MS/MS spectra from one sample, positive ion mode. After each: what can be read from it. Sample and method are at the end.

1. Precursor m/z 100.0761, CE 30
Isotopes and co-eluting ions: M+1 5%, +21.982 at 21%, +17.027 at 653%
55.0551		136 "C4H7+ (loss of CH3NO)"
58.0296		50 "C2H4NO+ (loss of C3H6)"
59.0614		10
60.0453		117 "C2H6NO+ (loss of C3H4)"
69.0342		48 "C4H5O+ (loss of CH5N)"
82.0657		11 "C5H8N+ (loss of H2O)"
83.0863		221
100.0762		999 "precursor"
Result: Ion formula probably C5H10NO+. RT 12.8 min.
Ranked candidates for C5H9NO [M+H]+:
- alpha-Valerolactam, CCCC1NC1=O 10%
- none of these 90%

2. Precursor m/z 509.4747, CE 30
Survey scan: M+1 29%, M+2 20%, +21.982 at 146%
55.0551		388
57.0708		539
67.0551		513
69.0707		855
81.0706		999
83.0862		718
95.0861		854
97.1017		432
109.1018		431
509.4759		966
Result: Fragments with one fitting formula: 109.1018 C8H13+, 97.1017 C7H13+, 95.0861 C7H11+, 83.0862 C6H11+, 81.0706 C6H9+, 69.0707 C5H9+, 67.0551 C5H7+, 57.0708 C4H9+, 55.0551 C4H7+. Formula candidates: C33H65OS+ (96% of fragment height). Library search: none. RT 12.8 min.

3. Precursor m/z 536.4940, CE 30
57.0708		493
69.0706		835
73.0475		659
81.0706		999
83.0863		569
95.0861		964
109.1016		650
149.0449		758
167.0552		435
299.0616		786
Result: Fragments with one fitting formula: 109.1016 C8H13+, 95.0861 C7H11+, 83.0863 C6H11+, 81.0706 C6H9+, 69.0706 C5H9+, 57.0708 C4H9+. Formula: undetermined. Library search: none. The spectrum may be mixed. RT 12.8 min.

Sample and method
Organism or sample type: Homo sapiens
MS platform: Thermo Q Exactive Orbitrap
Method: positive mode, reversed phase
Strain: T24 bladder cancer cell line
Time: 24 h
Material: cultured cells
This injection: chromatography: Reversed phase; Acquity UPLC HSS T3 (150 x 2.1mm,1.8um); treatment: Hypoxia plus glucose restriction
Study: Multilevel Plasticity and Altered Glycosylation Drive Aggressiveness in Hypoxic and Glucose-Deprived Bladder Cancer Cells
